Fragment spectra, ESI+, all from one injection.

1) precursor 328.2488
76.0399 / 100 = C2H6NO2+
95.0860 / 53 = C7H11+
81.0704 / 37 = C6H9+
310.2377 / 31 = C18H32NO3+ (loss of H2O)
209.1168 / 29
109.1014 / 26 = C8H13+
107.0859 / 24 = C8H11+
93.0703 / 24 = C7H9+
89.0601 / 22
121.1012 / 22 = C9H13+
123.0805 / 22 = C8H11O+
119.0856 / 18 = C9H11+
137.1324 / 18 = C10H17+
135.1169 / 18 = C10H15+
125.0963 / 17 = C8H13O+
123.1171 / 17 = C9H15+
235.2056 / 17 = C16H27O+ (loss of C2H7NO3)
295.1897 / 17
Assignment: A weak lead: FA 16:1;O amide of glycine, C18H33NO4, [M+H]+. Estimated probability 0.69. Observed at 3.5 min.

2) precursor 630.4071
215.1277 / 100 = C11H19O4+
89.0602 / 42 = C4H9O2+
133.0860 / 30
114.0916 / 29
216.1311 / 19
259.1538 / 19 = C13H23O5+
303.1800 / 14 = C15H27O6+
87.0446 / 12 = C4H7O2+
177.1122 / 9 = C8H17O4+
125.0963 / 8 = C8H13O+
630.4081 / 8 = precursor
228.1592 / 7 = C12H22NO3+
97.1017 / 6 = C7H13+
347.2062 / 6
209.1655 / 6
567.3391 / 5 = C27H51O12+ (loss of C2H9NO)
304.1898 / 4
96.0822 / 4
Assignment: Tentative composition C29H60NO13+. Estimated probability 0.56. Observed at 3.5 min.

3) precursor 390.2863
149.0233 / 100 = C8H5O3+
76.0400 / 19 = C2H6NO2+
279.2316 / 15 = C18H31O2+
95.0860 / 13 = C7H11+
354.2633 / 12 = C20H36NO4+ (loss of 2 H2O)
81.0705 / 12 = C6H9+
167.0338 / 11 = C8H7O4+
261.2211 / 9 = C18H29O+
114.0916 / 8 = C6H12NO+
109.1015 / 8 = C8H13+
336.2534 / 7 = C20H34NO3+ (loss of 3 H2O)
121.1013 / 5 = C9H13+
123.1171 / 5 = C9H15+
280.2350 / 5
308.2580 / 5 = C19H34NO2+ (loss of CH6O4)
107.0858 / 5 = C8H11+
150.0267 / 5
93.0704 / 4 = C7H9+
Assignment: Tentative composition C20H40NO6+. A better scan would help confirm this. Estimated probability 0.73. Observed at 3.5 min.

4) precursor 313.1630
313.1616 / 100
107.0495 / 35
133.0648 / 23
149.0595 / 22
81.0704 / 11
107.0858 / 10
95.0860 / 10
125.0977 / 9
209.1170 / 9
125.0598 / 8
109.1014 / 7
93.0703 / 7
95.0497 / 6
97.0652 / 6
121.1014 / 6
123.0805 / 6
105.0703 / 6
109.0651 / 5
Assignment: By mass alone: 125.0598 C7H9O2+, 123.0805 C8H11O+, 121.1014 C9H13+, 109.1014 C8H13+, 109.0651 C7H9O+, 107.0858 C8H11+, 107.0495 C7H7O+, 105.0703 C8H9+, 97.0652 C6H9O+, 95.0860 C7H11+, 95.0497 C6H7O+, 93.0703 C7H9+, 81.0704 C6H9+. No formula scored well. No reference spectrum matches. Observed at 3.4 min.

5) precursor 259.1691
198.1487 / 100
214.1801 / 67
189.1120 / 66
259.1695 / 51 = precursor
241.1555 / 46
125.0961 / 35 = C8H13O+
107.0858 / 32 = C8H11+
97.1015 / 31 = C7H13+
152.1434 / 29
95.0859 / 27 = C7H11+
81.0705 / 25 = C6H9+
199.1498 / 25
105.0702 / 24 = C8H9+
93.0704 / 23 = C7H9+
157.1012 / 22 = C12H13+
135.1168 / 20 = C10H15+
145.1011 / 19 = C11H13+
119.0857 / 19 = C9H11+
Assignment: Tentative composition C17H23O2+. Estimated probability 0.79. Observed at 3.4 min.

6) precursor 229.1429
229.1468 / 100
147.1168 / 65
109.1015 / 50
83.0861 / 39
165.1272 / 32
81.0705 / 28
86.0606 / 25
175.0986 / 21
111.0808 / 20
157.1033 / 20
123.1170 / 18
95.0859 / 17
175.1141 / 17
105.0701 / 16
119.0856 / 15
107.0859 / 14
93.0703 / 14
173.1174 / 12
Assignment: Precursor loses CH2O2 + H2O to 165.1272, C6H10O4 to 83.0861. By mass alone: 173.1174 C9H17O3+, 123.1170 C9H15+, 111.0808 C7H11O+, 109.1015 C8H13+, 107.0859 C8H11+, 95.0859 C7H11+, 93.0703 C7H9+, 83.0861 C6H11+, 81.0705 C6H9+. No formula scored well. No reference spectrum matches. Observed at 3.6 min.

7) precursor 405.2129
213.1118 / 100 = C11H17O4+
175.0965 / 62 = C8H15O4+
83.0861 / 57 = C6H11+
387.2009 / 56 = C19H31O8+ (loss of H2O)
227.1275 / 50 = C12H19O4+
231.1222 / 45 = C11H19O5+
111.0807 / 36 = C7H11O+
125.0962 / 34 = C8H13O+
143.0703 / 33 = C7H11O3+
245.1379 / 32 = C12H21O5+
114.0916 / 29
217.1067 / 29 = C10H17O5+
189.1119 / 28 = C9H17O4+
157.0860 / 25 = C8H13O3+
97.1015 / 19 = C7H13+
388.2045 / 17
199.0965 / 16 = C10H15O4+
107.0859 / 15 = C8H11+
Assignment: Tentative composition C19H33O9+. Observed at 3.5 min.

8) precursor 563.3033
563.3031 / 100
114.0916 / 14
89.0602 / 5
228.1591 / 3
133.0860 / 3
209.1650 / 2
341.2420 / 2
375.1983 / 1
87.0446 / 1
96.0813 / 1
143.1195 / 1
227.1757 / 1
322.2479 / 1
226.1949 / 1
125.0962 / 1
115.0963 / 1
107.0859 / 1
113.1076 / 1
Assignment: The ion is C25H48NaO12+. This ion alone may not settle the call. Observed at 3.5 min.

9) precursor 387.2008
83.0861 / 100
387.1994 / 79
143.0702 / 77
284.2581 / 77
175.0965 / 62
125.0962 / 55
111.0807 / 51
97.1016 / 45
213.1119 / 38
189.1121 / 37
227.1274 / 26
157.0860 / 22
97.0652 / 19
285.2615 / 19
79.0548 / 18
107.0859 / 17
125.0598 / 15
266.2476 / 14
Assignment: By mass alone: 157.0860 C8H13O3+, 125.0962 C8H13O+, 125.0598 C7H9O2+, 111.0807 C7H11O+, 107.0859 C8H11+, 97.1016 C7H13+, 97.0652 C6H9O+, 83.0861 C6H11+, 79.0548 C6H7+. No formula scored well. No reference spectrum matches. Observed at 3.6 min.

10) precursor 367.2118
99.0444 / 100 = C5H7O2+
109.0651 / 43 = C7H9O+
114.0916 / 42
165.0907 / 36 = C10H13O2+
248.1642 / 29
123.0805 / 28 = C8H11O+
367.2162 / 25 = precursor
93.0704 / 24 = C7H9+
107.0859 / 22 = C8H11+
137.0959 / 22 = C9H13O+
95.0859 / 22 = C7H11+
125.0599 / 22 = C7H9O2+
99.0808 / 19 = C6H11O+
95.0496 / 19 = C6H7O+
117.0913 / 18 = C6H13O2+
119.0856 / 18 = C9H11+
183.1013 / 17 = C10H15O3+
97.0652 / 16 = C6H9O+
Assignment: Tentative composition C20H31O6+. A better scan would help confirm this. Estimated probability 0.86. Observed at 3.4 min.

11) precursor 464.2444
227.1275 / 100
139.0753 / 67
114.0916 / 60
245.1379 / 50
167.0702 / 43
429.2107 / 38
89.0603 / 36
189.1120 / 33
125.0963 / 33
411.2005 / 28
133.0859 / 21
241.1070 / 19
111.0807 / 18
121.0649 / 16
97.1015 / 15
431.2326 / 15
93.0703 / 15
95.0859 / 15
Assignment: By mass alone: 125.0963 C8H13O+, 121.0649 C8H9O+, 114.0916 C6H12NO+, 111.0807 C7H11O+, 97.1015 C7H13+, 95.0859 C7H11+, 93.0703 C7H9+, 89.0603 C4H9O2+. Often a marker: 89.0603 (polyethylene glycol unit); isomers are possible. Candidate ion formulas, none certain: C25H38NO5S+ (score 0.09, explains 93%). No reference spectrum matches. Observed at 3.5 min.

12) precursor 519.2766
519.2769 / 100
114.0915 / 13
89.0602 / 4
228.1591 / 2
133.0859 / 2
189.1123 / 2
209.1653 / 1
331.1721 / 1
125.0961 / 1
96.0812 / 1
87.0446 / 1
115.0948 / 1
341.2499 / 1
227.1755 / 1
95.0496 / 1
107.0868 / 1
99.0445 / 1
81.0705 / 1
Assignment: Tentative composition C23H44NaO11+. This ion alone may not settle the call. Observed at 3.4 min.

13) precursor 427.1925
427.1932 / 100 = precursor
114.0916 / 41
139.0753 / 19 = C8H11O2+
125.0962 / 12 = C8H13O+
89.0603 / 10 = C4H9O2+
167.0702 / 9 = C9H11O3+
97.1016 / 9 = C7H13+
93.0703 / 8 = C7H9+
107.0857 / 7 = C8H11+
227.1307 / 7
228.1591 / 7
81.0705 / 7 = C6H9+
183.0631 / 6 = C7H12NaO4+
103.0755 / 6 = C5H11O2+
111.0806 / 6 = C7H11O+
133.0859 / 6
267.1197 / 6 = C12H20NaO5+
95.0496 / 6 = C6H7O+
Assignment: Tentative composition C19H32NaO9+. A better scan would help confirm this. Estimated probability 0.66. Observed at 3.5 min.

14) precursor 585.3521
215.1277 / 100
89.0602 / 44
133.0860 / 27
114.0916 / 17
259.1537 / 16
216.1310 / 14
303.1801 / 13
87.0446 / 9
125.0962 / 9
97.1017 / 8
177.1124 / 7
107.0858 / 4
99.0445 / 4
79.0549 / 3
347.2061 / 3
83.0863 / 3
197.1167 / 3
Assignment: By mass alone: 125.0962 C8H13O+, 114.0916 C6H12NO+, 97.1017 C7H13+, 89.0602 C4H9O2+, 87.0446 C4H7O2+. Often a marker: 89.0602 (polyethylene glycol unit); isomers are possible. Candidate ion formulas, none certain: C33H49N2O7+ (score 0.19, explains 89%). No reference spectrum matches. Observed at 3.5 min.

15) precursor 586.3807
215.1277 / 100 = C11H19O4+
89.0602 / 38 = C4H9O2+
114.0917 / 26
133.0860 / 22
216.1311 / 22
259.1534 / 17 = C13H23O5+
303.1800 / 11 = C15H27O6+
87.0446 / 10 = C4H7O2+
586.3840 / 9 = precursor
523.3115 / 9 = C25H47O11+ (loss of C2H9NO)
125.0962 / 9 = C8H13O+
347.2067 / 7
97.1016 / 6 = C7H13+
177.1122 / 5 = C8H17O4+
99.0445 / 5 = C5H7O2+
228.1588 / 5 = C12H22NO3+
304.1838 / 5
107.0862 / 4
Assignment: Tentative composition C27H56NO12+. Estimated probability 0.81. Observed at 3.5 min.

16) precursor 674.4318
215.1276 / 100 = C11H19O4+
89.0602 / 67 = C4H9O2+
133.0860 / 39
114.0916 / 37
216.1309 / 24
87.0447 / 19 = C4H7O2+
259.1540 / 17 = C13H23O5+
303.1794 / 11 = C15H27O6+
125.0966 / 11 = C8H13O+
228.1597 / 10 = C12H22NO3+
177.1120 / 9 = C8H17O4+
97.1015 / 9 = C7H13+
99.0445 / 7 = C5H7O2+
137.0612 / 6
107.0870 / 6
304.1882 / 5
260.1604 / 5
347.2112 / 5
Assignment: The ion is C31H64NO14+. A better scan would help confirm this. Estimated probability 0.90. Observed at 3.6 min.

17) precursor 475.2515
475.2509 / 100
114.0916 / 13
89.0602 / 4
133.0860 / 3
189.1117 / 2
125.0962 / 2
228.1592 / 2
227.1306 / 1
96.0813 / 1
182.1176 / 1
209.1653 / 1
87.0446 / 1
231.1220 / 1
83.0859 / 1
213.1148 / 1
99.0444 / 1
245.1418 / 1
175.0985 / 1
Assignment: By mass alone: 125.0962 C8H13O+, 114.0916 C6H12NO+, 99.0444 C5H7O2+, 96.0813 C6H10N+, 89.0602 C4H9O2+, 87.0446 C4H7O2+, 83.0859 C6H11+. Often a marker: 89.0602 (polyethylene glycol unit); isomers are possible. No formula scored well. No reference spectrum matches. Observed at 3.4 min.

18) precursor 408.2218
114.0916 / 100
227.1274 / 73 = C12H19O4+
373.1851 / 68 = C18H29O8+ (loss of H2O + NH3)
125.0962 / 44 = C8H13O+
245.1376 / 36 = C12H21O5+
99.0445 / 29 = C5H7O2+
111.0443 / 27 = C6H7O2+
189.1145 / 27 = C12H15NO+•
107.0860 / 23 = C8H11+
109.0651 / 22 = C7H9O+
95.0497 / 21 = C6H7O+
81.0705 / 21 = C6H9+
93.0704 / 21 = C7H9+
101.0600 / 21 = C5H9O2+
135.0805 / 20 = C9H11O+
149.0960 / 19 = C10H13O+
129.0549 / 19 = C6H9O3+
374.1896 / 19
Assignment: Tentative composition C18H34NO9+. Estimated probability 0.78. Observed at 3.5 min.

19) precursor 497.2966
215.1277 / 100 = C11H19O4+
114.0916 / 39
89.0602 / 32 = C4H9O2+
133.0860 / 20
216.1311 / 15
259.1536 / 12 = C13H23O5+
125.0963 / 10 = C8H13O+
303.1802 / 9 = C15H27O6+
97.1017 / 9 = C7H13+
87.0446 / 7 = C4H7O2+
228.1588 / 5
107.0859 / 5 = C8H11+
99.0445 / 5 = C5H7O2+
177.1143 / 5
209.1655 / 4
341.2494 / 4
93.0705 / 3
102.0680 / 3
Assignment: Likely formula C23H44O11 ([M+H]+, ion C23H45O11+). Estimated probability 0.81. Observed at 3.4 min.
Ranked candidates for C23H44O11 [M+H]+: O=C(CCCCCCCC(=O)OCCOCCOCCOCCO)OCCOCCOCCO (in silico), p=8%; O=C(O)CCCCCCCC(=O)OCCOCCOCCOCCOCCOCCOCCO (in silico), p=5%; something else, p=87%

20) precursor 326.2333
76.0399 / 100 = C2H6NO2+
81.0704 / 55 = C6H9+
107.0858 / 53 = C8H11+
89.0602 / 52
93.0703 / 51 = C7H9+
95.0859 / 50 = C7H11+
147.1167 / 47 = C11H15+
215.1791 / 45 = C16H23+
233.1896 / 43 = C16H25O+ (loss of C2H7NO3)
135.1168 / 43 = C10H15+
121.1014 / 40 = C9H13+
109.1015 / 35 = C8H13+
105.0701 / 33 = C8H9+
133.1011 / 32
145.1011 / 32 = C11H13+
125.0962 / 31 = C8H13O+
133.0860 / 31
119.0856 / 30 = C9H11+
Assignment: A weak lead: FA 16:2;O amide of glycine, C18H31NO4, [M+H]+. Estimated probability 0.69. Observed at 3.4 min.

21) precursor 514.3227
215.1277 / 100 = C11H19O4+
216.1310 / 15
89.0602 / 12 = C4H9O2+
259.1537 / 12 = C13H23O5+
114.0916 / 10
303.1798 / 9
479.2847 / 8 = C23H43O10+ (loss of H2O + NH3)
133.0859 / 8
125.0961 / 6 = C8H13O+
97.1016 / 5 = C7H13+
347.2060 / 4
Assignment: Likely formula C23H44O11 ([M+NH4]+, ion C23H48NO11+). Estimated probability 0.80. Observed at 3.4 min.

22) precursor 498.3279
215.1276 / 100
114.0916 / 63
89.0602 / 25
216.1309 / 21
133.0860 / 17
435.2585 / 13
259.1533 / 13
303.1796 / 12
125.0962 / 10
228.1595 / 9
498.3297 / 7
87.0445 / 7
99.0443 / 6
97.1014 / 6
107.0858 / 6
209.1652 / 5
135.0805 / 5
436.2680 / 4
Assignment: By mass alone: 125.0962 C8H13O+, 114.0916 C6H12NO+, 107.0858 C8H11+, 99.0443 C5H7O2+, 97.1014 C7H13+, 89.0602 C4H9O2+, 87.0445 C4H7O2+. Often a marker: 89.0602 (polyethylene glycol unit); isomers are possible. No formula scored well. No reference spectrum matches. Observed at 3.4 min.

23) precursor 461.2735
461.2721 / 100 = precursor
114.0917 / 14
89.0602 / 13 = C4H9O2+
133.0861 / 6
125.0963 / 4 = C8H13O+
87.0445 / 4 = C4H7O2+
109.1015 / 3 = C8H13+
107.0861 / 3 = C8H11+
93.0704 / 3 = C7H9+
331.2079 / 3
95.0859 / 3 = C7H11+
227.1270 / 3
80.0550 / 3
149.0963 / 3 = C10H13O+
81.0705 / 3 = C6H9+
97.0652 / 2 = C6H9O+
123.0807 / 2 = C8H11O+
183.1022 / 2 = C10H15O3+
Assignment: Likely formula C21H42O9 ([M+Na]+, ion C21H42NaO9+). This ion alone may not settle the call. Estimated probability 0.70. Observed at 3.5 min.

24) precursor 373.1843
114.0916 / 100
125.0962 / 51 = C8H13O+
111.0443 / 47 = C6H7O2+
189.1120 / 43 = C9H17O4+
101.0601 / 42 = C5H9O2+
97.1016 / 40 = C7H13+
129.0547 / 31 = C6H9O3+
227.1275 / 30 = C12H19O4+
373.1875 / 24 = precursor
107.0859 / 15 = C8H11+
83.0497 / 15 = C5H7O+
228.1626 / 13
83.0861 / 12 = C6H11+
147.0650 / 11 = C6H11O4+
185.0807 / 9 = C9H13O4+
311.2219 / 9
171.1017 / 8 = C9H15O3+
81.0705 / 7 = C6H9+
Assignment: Likely formula C18H28O8 ([M+H]+, ion C18H29O8+). A better scan would help confirm this. Estimated probability 0.74. Observed at 3.4 min.

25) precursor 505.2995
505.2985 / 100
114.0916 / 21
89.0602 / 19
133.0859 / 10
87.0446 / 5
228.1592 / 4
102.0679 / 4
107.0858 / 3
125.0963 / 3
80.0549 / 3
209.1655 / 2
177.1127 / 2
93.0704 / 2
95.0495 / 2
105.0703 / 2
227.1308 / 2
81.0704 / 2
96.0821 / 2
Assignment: By mass alone: 125.0963 C8H13O+, 114.0916 C6H12NO+, 107.0858 C8H11+, 105.0703 C8H9+, 95.0495 C6H7O+, 93.0704 C7H9+, 89.0602 C4H9O2+, 87.0446 C4H7O2+, 81.0704 C6H9+. Often a marker: 89.0602 (polyethylene glycol unit); isomers are possible. No formula scored well. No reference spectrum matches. Observed at 3.6 min.

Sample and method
Listed for the study as a whole: Homo sapiens, environmental samples
Mass spectrometer: Orbitrap (Q-Exactive)
Study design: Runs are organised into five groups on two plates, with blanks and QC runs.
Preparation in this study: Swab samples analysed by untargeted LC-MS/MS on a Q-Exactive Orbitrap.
Material: swab
